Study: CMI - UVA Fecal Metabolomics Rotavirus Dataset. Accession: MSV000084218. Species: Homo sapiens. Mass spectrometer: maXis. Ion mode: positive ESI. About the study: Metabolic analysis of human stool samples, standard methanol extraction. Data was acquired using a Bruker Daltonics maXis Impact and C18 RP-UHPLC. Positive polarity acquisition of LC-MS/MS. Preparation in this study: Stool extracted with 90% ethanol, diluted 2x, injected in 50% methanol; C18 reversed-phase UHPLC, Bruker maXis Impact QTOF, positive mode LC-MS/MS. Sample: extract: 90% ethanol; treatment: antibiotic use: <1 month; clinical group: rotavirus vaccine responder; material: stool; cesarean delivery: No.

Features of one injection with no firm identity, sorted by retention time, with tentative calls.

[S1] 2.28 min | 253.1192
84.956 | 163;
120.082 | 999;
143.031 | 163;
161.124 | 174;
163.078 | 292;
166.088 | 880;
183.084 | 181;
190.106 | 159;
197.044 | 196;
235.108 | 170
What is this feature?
Tentatively Ser-phe, NC(CO)C(=O)NC(Cc1ccccc1)C(=O)O or a related isomer (C12H16N2O4, [M+H]+).

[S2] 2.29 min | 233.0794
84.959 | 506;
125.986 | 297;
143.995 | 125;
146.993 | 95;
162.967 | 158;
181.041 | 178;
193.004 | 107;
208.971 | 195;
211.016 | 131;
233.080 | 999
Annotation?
Best ion formula, uncertain: C11H14NaO4+. Another ion of the same compound would help confirm this. Much of the strong signal is not assigned to this ion.

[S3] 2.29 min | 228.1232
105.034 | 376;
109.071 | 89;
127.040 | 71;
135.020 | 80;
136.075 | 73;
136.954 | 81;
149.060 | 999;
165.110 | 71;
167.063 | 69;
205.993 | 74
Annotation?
Best ion formula, uncertain: C11H18NO4+. Estimated probability 0.83.
Ranked candidates for C11H14O4 [M+NH4]+: 0.30 2-(2-Hydroxyethoxy)ethyl benzoate, O=C(OCCOCCO)c1ccccc1 | 0.03 2-(methoxymethoxy)ethyl benzoate, COCOCCOC(=O)c1ccccc1 | 0.67 none of these
Peak formulas, by exact mass: 149.060: C9H9O2+ loss of C2H9NO2 | 127.040: C6H7O3+ | 105.034: C7H5O+

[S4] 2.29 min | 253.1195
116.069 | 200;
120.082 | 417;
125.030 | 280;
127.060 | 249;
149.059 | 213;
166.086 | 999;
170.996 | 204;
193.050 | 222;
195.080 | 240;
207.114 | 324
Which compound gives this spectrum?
Ion C12H17N2O4+, likely [M+H]+ of C12H16N2O4; structure open.

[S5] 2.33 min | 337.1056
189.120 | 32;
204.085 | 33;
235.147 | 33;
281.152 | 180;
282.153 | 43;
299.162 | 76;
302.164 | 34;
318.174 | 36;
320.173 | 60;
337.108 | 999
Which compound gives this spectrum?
Not annotated.

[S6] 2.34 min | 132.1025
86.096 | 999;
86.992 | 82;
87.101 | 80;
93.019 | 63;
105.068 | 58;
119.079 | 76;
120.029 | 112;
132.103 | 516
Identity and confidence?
Tentatively Leucine, CC(C)CC(N)C(=O)O or a related isomer (C6H13NO2, [M+H]+). This scan alone may not settle the call. Estimated probability 0.54.
Ranked candidates for C6H13NO2 [M+H]+: 0.54 Leucine, CC(C)CC(N)C(=O)O | 0.06 Isoleucine, CCC(C)C(N)C(=O)O | 0.40 none of these
Peak formulas, by exact mass: 132.103: C6H14NO2+ (precursor) | 86.096: C5H12N+ loss of CH2O2

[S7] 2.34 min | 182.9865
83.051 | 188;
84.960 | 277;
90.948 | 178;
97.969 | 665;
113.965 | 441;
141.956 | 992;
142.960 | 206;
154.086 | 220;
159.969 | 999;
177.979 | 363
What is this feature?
Reads as inorganic or metal-containing ion. Estimated probability 0.65.

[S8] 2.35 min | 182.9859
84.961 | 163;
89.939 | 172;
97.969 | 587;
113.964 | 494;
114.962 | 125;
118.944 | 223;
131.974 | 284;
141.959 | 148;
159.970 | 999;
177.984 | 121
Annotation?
Reads as inorganic or metal-containing ion. Estimated probability 0.65.

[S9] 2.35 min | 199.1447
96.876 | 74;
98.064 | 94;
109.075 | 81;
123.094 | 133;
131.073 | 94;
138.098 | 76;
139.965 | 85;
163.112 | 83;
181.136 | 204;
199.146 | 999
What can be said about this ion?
Best ion formula, uncertain: C10H19N2O2+.

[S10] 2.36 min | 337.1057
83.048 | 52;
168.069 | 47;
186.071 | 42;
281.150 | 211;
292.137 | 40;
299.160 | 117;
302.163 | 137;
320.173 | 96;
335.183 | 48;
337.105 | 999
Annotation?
Composition C18H18NaO5+; not identified further. Another ion of the same compound would help confirm this.

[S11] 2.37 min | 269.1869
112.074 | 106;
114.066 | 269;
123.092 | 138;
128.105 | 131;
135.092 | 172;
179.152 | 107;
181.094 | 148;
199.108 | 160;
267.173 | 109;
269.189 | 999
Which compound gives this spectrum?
Small ions: 135.092 C8H11N2+, 123.092 C7H11N2+.

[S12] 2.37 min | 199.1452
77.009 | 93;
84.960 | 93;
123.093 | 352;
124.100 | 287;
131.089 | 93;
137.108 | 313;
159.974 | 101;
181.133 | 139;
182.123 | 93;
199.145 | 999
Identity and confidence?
Ion C10H19N2O2+, likely [M+H]+ of C10H18N2O2; structure open.

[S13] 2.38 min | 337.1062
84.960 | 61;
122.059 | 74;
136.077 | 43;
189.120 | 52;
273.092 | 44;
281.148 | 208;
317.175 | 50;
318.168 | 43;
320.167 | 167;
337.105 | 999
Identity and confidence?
No annotation.

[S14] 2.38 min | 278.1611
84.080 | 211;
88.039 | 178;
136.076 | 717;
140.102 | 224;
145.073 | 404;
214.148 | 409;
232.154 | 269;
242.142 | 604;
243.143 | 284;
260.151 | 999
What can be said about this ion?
Composition C12H24NO6+; not identified further. This scan alone may not settle the call.

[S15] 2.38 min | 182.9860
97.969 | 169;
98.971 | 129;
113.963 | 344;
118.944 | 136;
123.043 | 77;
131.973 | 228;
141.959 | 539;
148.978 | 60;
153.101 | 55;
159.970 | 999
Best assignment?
Reads as inorganic or metal-containing ion. Estimated probability 0.80.

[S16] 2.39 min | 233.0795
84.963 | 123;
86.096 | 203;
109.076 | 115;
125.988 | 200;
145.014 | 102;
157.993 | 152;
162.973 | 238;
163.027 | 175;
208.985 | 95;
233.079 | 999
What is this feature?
Small ions: 109.076 C6H9N2+, 86.096 C5H12N+.

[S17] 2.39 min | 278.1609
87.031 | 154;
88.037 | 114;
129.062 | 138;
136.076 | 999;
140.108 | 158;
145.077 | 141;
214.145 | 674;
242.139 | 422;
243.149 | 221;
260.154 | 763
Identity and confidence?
Best ion formula, uncertain: C12H24NO6+. Estimated probability 0.83.
Ranked candidates for C12H23NO6 [M+H]+: 0.15 O=C(O)CCCCCN1CC(O)C(O)C(O)C1CO | 0.04 OCC(O)CC(O)C1CCC2C(O)C(O)C(CO)N12 | 0.81 none of these
Peak formulas, by exact mass: 242.139: C12H20NO4+ loss of 2 H2O | 214.145: C11H20NO3+ loss of CH2O2 + H2O | 140.108: C8H14NO+ | 136.076: C8H10NO+

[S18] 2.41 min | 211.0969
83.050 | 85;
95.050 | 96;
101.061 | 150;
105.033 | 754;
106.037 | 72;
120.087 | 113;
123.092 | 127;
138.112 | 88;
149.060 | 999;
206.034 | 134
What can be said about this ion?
Ion C11H15O4+, likely [M+H]+ of C11H14O4; structure open. Estimated probability 0.71.
Ranked candidates for C11H14O4 [M+H]+: 0.17 2-(2-Hydroxyethoxy)ethyl benzoate, O=C(OCCOCCO)c1ccccc1 | 0.83 none of these
Peak formulas, by exact mass: 149.060: C9H9O2+ loss of C2H6O2 | 105.033: C7H5O+ | 95.050: C6H7O+ | 83.050: C5H7O+

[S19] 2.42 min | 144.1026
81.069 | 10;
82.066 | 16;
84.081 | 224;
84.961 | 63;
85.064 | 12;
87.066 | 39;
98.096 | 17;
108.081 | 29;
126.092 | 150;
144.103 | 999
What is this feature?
Composition C7H14NO2+; not identified further. This scan alone may not settle the call. Estimated probability 0.98.
Peak formulas, by exact mass: 144.103: C7H14NO2+ (precursor) | 126.092: C7H12NO+ loss of H2O | 108.081: C7H10N+ loss of 2 H2O | 98.096: C6H12N+ loss of CH2O2 | 84.081: C5H10N+ loss of C2H4O2

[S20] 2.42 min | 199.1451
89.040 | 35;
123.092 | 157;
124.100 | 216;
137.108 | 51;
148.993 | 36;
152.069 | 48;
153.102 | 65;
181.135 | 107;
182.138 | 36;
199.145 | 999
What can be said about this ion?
Ion C10H19N2O2+, likely [M+H]+ of C10H18N2O2; structure open. Estimated probability 0.84.
Peak formulas, by exact mass: 199.145: C10H19N2O2+ (precursor) | 181.135: C10H17N2O+ loss of H2O | 153.102: C8H13N2O+ loss of C2H6O | 137.108: C8H13N2+ loss of C2H6O2 | 123.092: C7H11N2+ loss of C3H8O2

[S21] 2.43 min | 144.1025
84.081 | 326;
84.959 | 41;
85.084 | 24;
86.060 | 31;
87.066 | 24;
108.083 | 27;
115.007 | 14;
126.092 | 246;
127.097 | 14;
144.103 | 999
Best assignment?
Composition C7H14NO2+; not identified further. This scan alone may not settle the call. Estimated probability 0.93.
Peak formulas, by exact mass: 144.103: C7H14NO2+ (precursor) | 126.092: C7H12NO+ loss of H2O | 86.060: C4H8NO+ loss of C3H6O | 84.081: C5H10N+ loss of C2H4O2

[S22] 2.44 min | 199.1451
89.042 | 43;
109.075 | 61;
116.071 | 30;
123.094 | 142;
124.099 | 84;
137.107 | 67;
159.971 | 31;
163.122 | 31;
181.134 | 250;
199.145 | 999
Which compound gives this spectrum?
Ion C10H19N2O2+, likely [M+H]+ of C10H18N2O2; structure open.

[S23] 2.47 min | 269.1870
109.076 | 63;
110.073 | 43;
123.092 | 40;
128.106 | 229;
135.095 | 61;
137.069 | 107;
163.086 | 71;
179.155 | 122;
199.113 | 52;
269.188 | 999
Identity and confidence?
Small ions: 123.092 C7H11N2+, 109.076 C6H9N2+.

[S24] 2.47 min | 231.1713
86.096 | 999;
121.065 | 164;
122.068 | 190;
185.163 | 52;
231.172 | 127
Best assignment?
Ion C11H23N2O3+, likely [M+H]+ of C11H22N2O3; structure open. Class: Carboxylic acids and derivatives. Estimated probability 0.82.
Peak formulas, by exact mass: 121.065: C8H9O+ | 86.096: C5H12N+

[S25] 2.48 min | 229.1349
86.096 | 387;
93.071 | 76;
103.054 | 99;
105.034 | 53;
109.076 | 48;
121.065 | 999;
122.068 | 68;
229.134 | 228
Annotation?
Ion C14H17N2O+, likely [M+H]+ of C14H16N2O; structure open. Estimated probability 0.74.
Peak formulas, by exact mass: 229.134: C14H17N2O+ (precursor) | 121.065: C8H9O+ | 109.076: C6H9N2+ | 105.034: C7H5O+ | 103.054: C8H7+ | 93.071: C7H9+ | 86.096: C5H12N+

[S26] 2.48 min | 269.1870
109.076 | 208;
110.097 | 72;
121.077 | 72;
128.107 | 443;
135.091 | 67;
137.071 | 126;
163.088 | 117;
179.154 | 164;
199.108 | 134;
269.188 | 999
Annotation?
Ranked ion formulas (unconfirmed): C14H25N2O3+, score 0.60. If right, neutral C14H24N2O3, [M+H]+. Under C14H25N2O3+: main product ions: 199.108 C9H15N2O3+, 179.154 C11H19N2+, 137.071 C7H9N2O+, 135.091 C8H11N2+, 128.107 C7H14NO+, 121.077 C7H9N2+, 110.097 C7H12N+, 109.076 C6H9N2+.

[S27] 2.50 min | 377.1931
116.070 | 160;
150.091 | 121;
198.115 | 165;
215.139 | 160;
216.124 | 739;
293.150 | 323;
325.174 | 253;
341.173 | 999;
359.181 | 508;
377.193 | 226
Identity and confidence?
Ion C16H29N2O8+, likely [M+H]+ of C16H28N2O8; structure open. Estimated probability 0.87.
Ranked candidates for C16H28N2O8 [M+H]+: 0.09 CC(C)C(NCC(=O)C(O)C(O)C(O)CO)C(=O)N1CCCC1C(=O)O (in silico) | 0.05 CC(C)C(NCC1(O)OC(CO)C(O)C1O)C(=O)N1CCCC1C(=O)O (in silico) | 0.86 none of these
Peak formulas, by exact mass: 377.193: C16H29N2O8+ (precursor) | 359.181: C16H27N2O7+ loss of H2O | 341.173: C16H25N2O6+ loss of 2 H2O | 293.150: C15H21N2O4+ loss of CH8O4 | 216.124: C10H18NO4+ | 215.139: C10H19N2O3+ | 198.115: C13H14N2+• | 150.091: C9H12NO+ | 116.070: C5H10NO2+

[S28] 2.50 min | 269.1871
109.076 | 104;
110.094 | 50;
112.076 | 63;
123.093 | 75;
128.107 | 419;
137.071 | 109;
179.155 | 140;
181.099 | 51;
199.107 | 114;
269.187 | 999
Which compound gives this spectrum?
Ranked ion formulas (unconfirmed): C14H25N2O3+, score 0.44. Small ions: 137.071 C7H9N2O+, 128.107 C7H14NO+, 109.076 C6H9N2+.

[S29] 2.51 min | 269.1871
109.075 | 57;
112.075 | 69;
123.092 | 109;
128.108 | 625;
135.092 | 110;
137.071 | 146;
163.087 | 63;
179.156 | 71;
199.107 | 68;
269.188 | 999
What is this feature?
Ranked ion formulas (unconfirmed): C14H25N2O3+, score 0.45. Small ions: 137.071 C7H9N2O+, 135.092 C8H11N2+, 128.108 C7H14NO+, 123.092 C7H11N2+.

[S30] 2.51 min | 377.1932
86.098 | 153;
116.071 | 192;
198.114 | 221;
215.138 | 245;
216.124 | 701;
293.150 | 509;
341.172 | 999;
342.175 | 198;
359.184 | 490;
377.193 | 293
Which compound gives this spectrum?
Ion C16H29N2O8+, likely [M+H]+ of C16H28N2O8; structure open. Class: Carboxylic acids and derivatives. Estimated probability 0.87.
Ranked candidates for C16H28N2O8 [M+H]+: 0.09 CC(C)C(NCC(=O)C(O)C(O)C(O)CO)C(=O)N1CCCC1C(=O)O (in silico) | 0.05 CC(C)C(NCC1(O)OC(CO)C(O)C1O)C(=O)N1CCCC1C(=O)O (in silico) | 0.86 none of these
Peak formulas, by exact mass: 377.193: C16H29N2O8+ (precursor) | 359.184: C16H27N2O7+ loss of H2O | 341.172: C16H25N2O6+ loss of 2 H2O | 293.150: C15H21N2O4+ loss of CH8O4 | 216.124: C10H18NO4+ | 198.114: C10H16NO3+ | 116.071: C5H10NO2+

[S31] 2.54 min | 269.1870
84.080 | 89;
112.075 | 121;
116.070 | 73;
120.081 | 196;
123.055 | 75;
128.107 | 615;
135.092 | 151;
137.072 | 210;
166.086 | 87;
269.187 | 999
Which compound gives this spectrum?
Best ion formula, uncertain: C14H25N2O3+. This scan alone may not settle the call. Estimated probability 0.71.
Peak formulas, by exact mass: 269.187: C14H25N2O3+ (precursor) | 166.086: C9H12NO2+ | 137.072: C7H9N2O+ | 135.092: C8H11N2+ | 128.107: C7H14NO+ | 123.055: C6H7N2O+ | 120.081: C8H10N+ | 116.070: C5H10NO2+ | 112.075: C6H10NO+ | 84.080: C5H10N+

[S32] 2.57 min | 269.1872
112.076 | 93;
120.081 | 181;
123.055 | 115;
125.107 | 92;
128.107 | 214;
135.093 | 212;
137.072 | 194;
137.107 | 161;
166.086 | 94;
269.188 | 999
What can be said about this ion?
Best ion formula, uncertain: C14H25N2O3+. This scan alone may not settle the call. Estimated probability 0.69.
Peak formulas, by exact mass: 269.188: C14H25N2O3+ (precursor) | 166.086: C9H12NO2+ | 137.107: C8H13N2+ | 137.072: C7H9N2O+ | 128.107: C7H14NO+ | 125.107: C7H13N2+ | 123.055: C6H7N2O+ | 120.081: C8H10N+ | 112.076: C6H10NO+

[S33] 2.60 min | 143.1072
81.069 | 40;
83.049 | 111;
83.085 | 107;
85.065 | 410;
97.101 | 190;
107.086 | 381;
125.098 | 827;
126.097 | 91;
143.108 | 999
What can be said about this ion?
Composition C8H15O2+; not identified further. This scan alone may not settle the call. Estimated probability 0.98.
Peak formulas, by exact mass: 143.108: C8H15O2+ (precursor) | 107.086: C8H11+ loss of 2 H2O | 97.101: C7H13+ loss of CH2O2 | 85.065: C5H9O+ loss of C3H6O | 83.085: C6H11+ loss of C2H4O2 | 83.049: C5H7O+ loss of C3H8O

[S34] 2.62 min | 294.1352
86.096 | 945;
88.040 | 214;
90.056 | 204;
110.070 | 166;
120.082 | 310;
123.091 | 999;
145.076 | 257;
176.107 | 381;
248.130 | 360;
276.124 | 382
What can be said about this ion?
Best ion formula, uncertain: C15H20NO5+. Estimated probability 0.59.
Peak formulas, by exact mass: 276.124: C15H18NO4+ loss of H2O | 176.107: C11H14NO+ | 120.082: C8H10N+ | 90.056: C3H8NO2+ | 88.040: C3H6NO2+ | 86.096: C5H12N+
